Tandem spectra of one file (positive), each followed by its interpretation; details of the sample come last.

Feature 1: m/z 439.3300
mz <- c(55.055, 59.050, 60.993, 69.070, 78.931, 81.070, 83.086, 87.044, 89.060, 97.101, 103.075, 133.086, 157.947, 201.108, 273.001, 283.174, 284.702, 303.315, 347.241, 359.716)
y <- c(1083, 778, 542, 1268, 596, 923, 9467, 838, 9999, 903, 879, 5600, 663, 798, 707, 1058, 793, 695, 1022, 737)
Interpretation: By mass alone: 133.086 C6H13O3+, 103.075 C5H11O2+, 97.101 C7H13+, 89.060 C4H9O2+, 87.044 C4H7O2+, 83.086 C6H11+, 81.070 C6H9+, 69.070 C5H9+. Possible markers: 133.086 (polyethylene glycol unit), 89.060 (polyethylene glycol unit). No formula scored well. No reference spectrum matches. RT 261 s.

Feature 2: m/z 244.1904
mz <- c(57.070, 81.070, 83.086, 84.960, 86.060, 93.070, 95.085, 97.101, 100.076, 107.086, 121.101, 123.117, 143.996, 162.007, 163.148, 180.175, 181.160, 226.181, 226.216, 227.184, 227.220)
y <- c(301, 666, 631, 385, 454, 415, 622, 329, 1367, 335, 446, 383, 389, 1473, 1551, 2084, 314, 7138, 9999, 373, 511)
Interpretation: Ion C13H26NO3+, likely [M+H]+ of C13H25NO3; structure open. RT 262 s.
Chance of each structure for C13H25NO3 [M+H]+: 13-amino-13-oxotridecanoic acid, NC(=O)CCCCCCCCCCCC(=O)O (in silico): 0.09; N-Undecanoylglycine, CCCCCCCCCCC(=O)NCC(=O)O: 0.05; none of these: 0.86
Peaks: 226.181 = C13H24NO2+ (H2O lost); 180.175 = C12H22N+ (CH2O2 + H2O lost); 163.148 = C12H19+ (CH7NO3 lost); 121.101 = C9H13+; 100.076 = C5H10NO+; 95.085 = C7H11+; 93.070 = C7H9+; 86.060 = C4H8NO+; 83.086 = C6H11+; 81.070 = C6H9+

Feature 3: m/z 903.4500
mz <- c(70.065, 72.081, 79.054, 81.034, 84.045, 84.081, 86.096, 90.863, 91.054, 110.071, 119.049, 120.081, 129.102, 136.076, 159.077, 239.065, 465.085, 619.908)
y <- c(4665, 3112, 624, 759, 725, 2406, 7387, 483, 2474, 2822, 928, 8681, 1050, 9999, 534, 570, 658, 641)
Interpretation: By mass alone: 159.077 C6H11N2O3+, 136.076 C8H10NO+, 129.102 C6H13N2O+, 120.081 C8H10N+, 110.071 C5H8N3+, 91.054 C7H7+, 86.096 C5H12N+, 84.081 C5H10N+, 84.045 C4H6NO+, 81.034 C5H5O+, 79.054 C6H7+, 72.081 C4H10N+, 70.065 C4H8N+. Possible markers: 136.076 (tyrosine immonium), 120.081 (phenylalanine immonium), 110.071 (histidine immonium). No formula scored well. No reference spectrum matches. RT 263 s.

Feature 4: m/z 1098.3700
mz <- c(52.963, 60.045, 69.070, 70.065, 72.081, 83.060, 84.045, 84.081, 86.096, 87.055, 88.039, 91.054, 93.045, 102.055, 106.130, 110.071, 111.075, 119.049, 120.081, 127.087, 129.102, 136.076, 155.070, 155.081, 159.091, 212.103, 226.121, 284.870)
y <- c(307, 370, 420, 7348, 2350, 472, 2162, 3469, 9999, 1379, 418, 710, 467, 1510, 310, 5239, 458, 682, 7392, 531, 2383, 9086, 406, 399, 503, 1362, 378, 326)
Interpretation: By mass alone: 159.091 C10H11N2+, 136.076 C8H10NO+, 129.102 C6H13N2O+, 127.087 C6H11N2O+, 120.081 C8H10N+, 110.071 C5H8N3+, 102.055 C4H8NO2+, 91.054 C7H7+, 87.055 C3H7N2O+, 86.096 C5H12N+, 84.081 C5H10N+, 84.045 C4H6NO+, 72.081 C4H10N+, 70.065 C4H8N+. Possible markers: 136.076 (tyrosine immonium), 120.081 (phenylalanine immonium), 110.071 (histidine immonium). No formula scored well. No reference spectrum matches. RT 264 s.

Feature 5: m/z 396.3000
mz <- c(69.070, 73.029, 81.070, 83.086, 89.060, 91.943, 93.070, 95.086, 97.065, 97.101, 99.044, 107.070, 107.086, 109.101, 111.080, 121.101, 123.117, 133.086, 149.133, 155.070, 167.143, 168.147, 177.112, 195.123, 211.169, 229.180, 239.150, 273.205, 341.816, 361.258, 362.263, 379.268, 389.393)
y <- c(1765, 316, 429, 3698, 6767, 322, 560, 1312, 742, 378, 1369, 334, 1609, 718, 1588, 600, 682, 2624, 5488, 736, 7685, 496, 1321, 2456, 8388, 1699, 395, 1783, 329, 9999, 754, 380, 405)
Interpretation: By mass alone: 167.143 C11H19O+, 155.070 C8H11O3+, 149.133 C11H17+, 133.086 C6H13O3+, 123.117 C9H15+, 121.101 C9H13+, 111.080 C7H11O+, 109.101 C8H13+, 107.086 C8H11+, 99.044 C5H7O2+, 97.065 C6H9O+, 95.086 C7H11+, 93.070 C7H9+, 89.060 C4H9O2+, 83.086 C6H11+, 69.070 C5H9+. Possible markers: 133.086 (polyethylene glycol unit), 89.060 (polyethylene glycol unit). No formula scored well. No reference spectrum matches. RT 269 s.

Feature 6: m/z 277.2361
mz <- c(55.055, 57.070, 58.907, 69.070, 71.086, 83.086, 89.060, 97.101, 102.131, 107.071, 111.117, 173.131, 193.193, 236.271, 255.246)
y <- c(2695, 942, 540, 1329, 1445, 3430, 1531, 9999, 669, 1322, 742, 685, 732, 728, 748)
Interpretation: Ion formula probably C15H33O4+. RT 271 s.
Peaks: 111.117 = C8H15+; 107.071 = C4H11O3+; 97.101 = C7H13+; 83.086 = C6H11+; 71.086 = C5H11+; 69.070 = C5H9+; 57.070 = C4H9+; 55.055 = C4H7+

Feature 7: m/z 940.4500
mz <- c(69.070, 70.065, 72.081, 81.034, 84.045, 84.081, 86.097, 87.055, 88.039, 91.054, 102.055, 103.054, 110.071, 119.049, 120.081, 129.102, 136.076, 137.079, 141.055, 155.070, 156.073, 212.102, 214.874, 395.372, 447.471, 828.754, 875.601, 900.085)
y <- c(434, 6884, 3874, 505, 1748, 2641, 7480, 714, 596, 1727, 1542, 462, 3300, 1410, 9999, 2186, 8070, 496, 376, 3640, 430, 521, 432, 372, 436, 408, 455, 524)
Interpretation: By mass alone: 155.070 C8H11O3+, 136.076 C8H10NO+, 129.102 C6H13N2O+, 120.081 C8H10N+, 110.071 C5H8N3+, 102.055 C4H8NO2+, 91.054 C7H7+, 88.039 C3H6NO2+, 87.055 C3H7N2O+, 86.097 C5H12N+, 84.081 C5H10N+, 84.045 C4H6NO+, 81.034 C5H5O+, 72.081 C4H10N+, 70.065 C4H8N+. Possible markers: 136.076 (tyrosine immonium), 120.081 (phenylalanine immonium), 110.071 (histidine immonium). No formula scored well. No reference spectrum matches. RT 272 s.

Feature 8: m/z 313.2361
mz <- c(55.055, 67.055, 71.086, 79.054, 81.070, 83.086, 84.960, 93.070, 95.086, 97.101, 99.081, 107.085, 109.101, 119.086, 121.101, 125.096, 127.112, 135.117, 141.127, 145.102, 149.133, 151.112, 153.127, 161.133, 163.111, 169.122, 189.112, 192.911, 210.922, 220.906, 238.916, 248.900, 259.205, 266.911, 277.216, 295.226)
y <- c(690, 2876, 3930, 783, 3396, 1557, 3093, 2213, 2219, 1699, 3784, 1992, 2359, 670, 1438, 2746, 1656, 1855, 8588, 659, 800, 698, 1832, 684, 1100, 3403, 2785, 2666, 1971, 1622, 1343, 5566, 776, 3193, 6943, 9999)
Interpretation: Ion formula probably C18H33O4+. RT 286 s.
Chance of each structure for C18H32O4 [M+H]+: CCCCCC(=O)CCCC(=O)CCCCCCCC(=O)O (in silico): 0.09; none of these: 0.91
Peaks: 295.226 = C18H31O3+ (H2O lost); 277.216 = C18H29O2+ (2 H2O lost); 259.205 = C18H27O+ (3 H2O lost); 189.112 = C9H17O4+; 169.122 = C10H17O2+; 163.111 = C11H15O+; 161.133 = C12H17+; 153.127 = C10H17O+; 151.112 = C10H15O+; 149.133 = C11H17+; 145.102 = C11H13+; 141.127 = C9H17O+; 135.117 = C10H15+; 127.112 = C8H15O+; 125.096 = C8H13O+; 121.101 = C9H13+; 119.086 = C9H11+; 109.101 = C8H13+; 107.085 = C8H11+; 99.081 = C6H11O+; 97.101 = C7H13+; 95.086 = C7H11+; 93.070 = C7H9+; 83.086 = C6H11+; 81.070 = C6H9+; 79.054 = C6H7+; 71.086 = C5H11+; 67.055 = C5H7+; 55.055 = C4H7+

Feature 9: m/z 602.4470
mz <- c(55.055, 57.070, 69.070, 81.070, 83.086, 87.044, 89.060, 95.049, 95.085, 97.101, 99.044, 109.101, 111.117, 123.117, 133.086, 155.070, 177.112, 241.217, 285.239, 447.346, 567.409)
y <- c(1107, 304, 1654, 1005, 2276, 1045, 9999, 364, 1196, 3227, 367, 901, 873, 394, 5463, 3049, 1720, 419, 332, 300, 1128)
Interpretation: Ion C29H64NO11+, likely [M+NH4]+ of C29H60O11; structure open. RT 291 s.
Chance of each structure for C29H60O11 [M+NH4]+: CCCCCCCCCCCCC(OO)OCCOCCOCCOCCOCCOCCOCCOCCO: 0.17; OCCCCCCCCCCCOCCOCCOCCOCCOCCOCCOCCOCCOCCO (in silico): 0.12; CCCCCCCCCC(O)COCCOCCOCCOCCOCCOCCOCCOCCOCCO: 0.07; none of these: 0.64
Peaks: 567.409 = C29H59O10+ (H2O + NH3 lost); 241.217 = C15H29O2+; 177.112 = C8H17O4+; 155.070 = C8H11O3+; 133.086 = C6H13O3+; 111.117 = C8H15+; 109.101 = C8H13+; 97.101 = C7H13+; 95.085 = C7H11+; 89.060 = C4H9O2+; 87.044 = C4H7O2+; 83.086 = C6H11+; 81.070 = C6H9+; 69.070 = C5H9+; 55.055 = C4H7+

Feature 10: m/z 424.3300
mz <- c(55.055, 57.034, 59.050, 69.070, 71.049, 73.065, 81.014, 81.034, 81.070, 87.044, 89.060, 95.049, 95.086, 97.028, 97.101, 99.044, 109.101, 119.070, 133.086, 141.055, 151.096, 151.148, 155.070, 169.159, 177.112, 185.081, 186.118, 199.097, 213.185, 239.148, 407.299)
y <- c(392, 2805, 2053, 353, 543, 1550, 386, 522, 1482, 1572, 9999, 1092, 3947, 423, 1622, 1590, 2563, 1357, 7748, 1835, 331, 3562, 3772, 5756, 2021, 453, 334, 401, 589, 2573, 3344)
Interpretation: By mass alone: 169.159 C11H21O+, 155.070 C8H11O3+, 151.148 C11H19+, 141.055 C7H9O3+, 133.086 C6H13O3+, 119.070 C5H11O3+, 109.101 C8H13+, 99.044 C5H7O2+, 97.101 C7H13+, 95.086 C7H11+, 95.049 C6H7O+, 89.060 C4H9O2+, 87.044 C4H7O2+, 81.070 C6H9+, 81.034 C5H5O+, 73.065 C4H9O+, 71.049 C4H7O+, 59.050 C3H7O+, 57.034 C3H5O+. Possible markers: 133.086 (polyethylene glycol unit), 89.060 (polyethylene glycol unit). No formula scored well. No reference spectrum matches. RT 291 s.

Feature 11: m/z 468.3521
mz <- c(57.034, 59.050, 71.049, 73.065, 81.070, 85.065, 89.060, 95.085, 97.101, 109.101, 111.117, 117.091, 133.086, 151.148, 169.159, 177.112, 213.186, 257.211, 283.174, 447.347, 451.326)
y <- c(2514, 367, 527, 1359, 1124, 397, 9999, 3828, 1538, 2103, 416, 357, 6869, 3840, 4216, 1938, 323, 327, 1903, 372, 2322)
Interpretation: Mass differences fit NH3 to 451.326. Formula candidates: C23H50NO8+ 0.63. Top candidate: [M+NH4]+ of C23H46O8. Under C23H50NO8+: peaks explained: 451.326 C23H47O8+, 177.112 C8H17O4+, 169.159 C11H21O+, 151.148 C11H19+, 133.086 C6H13O3+, 111.117 C8H15+, 109.101 C8H13+, 97.101 C7H13+, 95.085 C7H11+, 89.060 C4H9O2+, 81.070 C6H9+, 73.065 C4H9O+, 71.049 C4H7O+, 57.034 C3H5O+. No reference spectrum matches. RT 293 s.

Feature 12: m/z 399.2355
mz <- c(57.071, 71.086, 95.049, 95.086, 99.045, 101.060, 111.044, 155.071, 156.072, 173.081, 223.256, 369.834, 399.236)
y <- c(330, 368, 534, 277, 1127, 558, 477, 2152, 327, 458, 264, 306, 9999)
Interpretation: By mass alone: 173.081 C8H13O4+, 155.071 C8H11O3+, 111.044 C6H7O2+, 101.060 C5H9O2+, 95.049 C6H7O+, 71.086 C5H11+. No formula scored well. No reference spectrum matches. RT 294 s.

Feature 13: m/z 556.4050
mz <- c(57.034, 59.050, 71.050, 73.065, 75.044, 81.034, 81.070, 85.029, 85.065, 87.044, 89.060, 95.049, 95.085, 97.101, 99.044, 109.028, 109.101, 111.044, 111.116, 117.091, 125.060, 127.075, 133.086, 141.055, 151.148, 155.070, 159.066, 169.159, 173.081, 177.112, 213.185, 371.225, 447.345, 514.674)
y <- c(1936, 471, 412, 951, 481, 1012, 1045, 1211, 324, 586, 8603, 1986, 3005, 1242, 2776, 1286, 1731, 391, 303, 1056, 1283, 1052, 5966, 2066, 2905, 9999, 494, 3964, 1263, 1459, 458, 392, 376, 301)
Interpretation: By mass alone: 173.081 C8H13O4+, 169.159 C11H21O+, 155.070 C8H11O3+, 151.148 C11H19+, 141.055 C7H9O3+, 133.086 C6H13O3+, 127.075 C7H11O2+, 125.060 C7H9O2+, 117.091 C6H13O2+, 109.101 C8H13+, 109.028 C6H5O2+, 99.044 C5H7O2+, 97.101 C7H13+, 95.085 C7H11+, 95.049 C6H7O+, 89.060 C4H9O2+, 87.044 C4H7O2+, 85.029 C4H5O2+, 81.070 C6H9+, 81.034 C5H5O+, 73.065 C4H9O+, 57.034 C3H5O+. Possible markers: 133.086 (polyethylene glycol unit), 89.060 (polyethylene glycol unit). Formula candidates: C27H58NO10+ 0.47. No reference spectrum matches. RT 297 s.

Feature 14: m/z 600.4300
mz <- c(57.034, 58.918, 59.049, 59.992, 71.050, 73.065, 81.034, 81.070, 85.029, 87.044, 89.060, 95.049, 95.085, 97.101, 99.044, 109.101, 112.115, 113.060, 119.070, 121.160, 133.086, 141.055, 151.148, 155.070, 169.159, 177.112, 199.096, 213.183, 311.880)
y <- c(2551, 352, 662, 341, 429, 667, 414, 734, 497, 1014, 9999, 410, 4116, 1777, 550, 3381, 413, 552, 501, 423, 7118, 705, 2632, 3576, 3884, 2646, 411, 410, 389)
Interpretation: By mass alone: 169.159 C11H21O+, 155.070 C8H11O3+, 151.148 C11H19+, 141.055 C7H9O3+, 133.086 C6H13O3+, 119.070 C5H11O3+, 113.060 C6H9O2+, 109.101 C8H13+, 99.044 C5H7O2+, 97.101 C7H13+, 95.085 C7H11+, 89.060 C4H9O2+, 87.044 C4H7O2+, 81.070 C6H9+, 73.065 C4H9O+, 59.049 C3H7O+, 57.034 C3H5O+. Possible markers: 133.086 (polyethylene glycol unit), 89.060 (polyethylene glycol unit). No formula scored well. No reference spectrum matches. RT 298 s.

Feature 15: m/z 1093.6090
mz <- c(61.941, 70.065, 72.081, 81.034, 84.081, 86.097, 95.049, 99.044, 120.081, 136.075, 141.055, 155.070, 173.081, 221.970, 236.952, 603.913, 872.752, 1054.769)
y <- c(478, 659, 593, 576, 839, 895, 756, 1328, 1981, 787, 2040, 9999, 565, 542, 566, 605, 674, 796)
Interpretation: By mass alone: 173.081 C8H13O4+, 155.070 C8H11O3+, 141.055 C7H9O3+, 120.081 C8H10N+, 99.044 C5H7O2+, 95.049 C6H7O+, 86.097 C5H12N+, 84.081 C5H10N+, 81.034 C5H5O+, 72.081 C4H10N+, 70.065 C4H8N+. Possible markers: 120.081 (phenylalanine immonium). No formula scored well. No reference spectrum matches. RT 309 s.

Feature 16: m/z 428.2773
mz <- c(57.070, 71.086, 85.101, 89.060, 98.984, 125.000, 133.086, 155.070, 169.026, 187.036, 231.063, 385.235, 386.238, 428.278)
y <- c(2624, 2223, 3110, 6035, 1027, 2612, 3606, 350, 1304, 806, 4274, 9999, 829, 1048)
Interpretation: Formula candidates: C19H43NO7P+ 0.80. Top candidate: [M+H]+ of C19H42NO7P. Under C19H43NO7P+: fragment formulas: 385.235 C17H38O7P+, 231.063 C6H16O7P+, 187.036 C4H12O6P+, 169.026 C4H10O5P+, 133.086 C6H13O3+, 125.000 C2H6O4P+, 98.984 H4O4P+, 89.060 C4H9O2+, 85.101 C6H13+, 71.086 C5H11+, 57.070 C4H9+. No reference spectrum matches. RT 314 s.

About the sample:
Sample origin: Homo sapiens
MS platform: Q Exactive
Preparation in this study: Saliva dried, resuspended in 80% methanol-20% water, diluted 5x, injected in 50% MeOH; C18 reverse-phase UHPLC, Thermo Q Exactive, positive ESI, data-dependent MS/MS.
Time: 19:00 h
Extract: 80% methanol
Material: saliva
Dataset: SEED - Saliva Dataset
Tags: saliva, human, SEED
Accession: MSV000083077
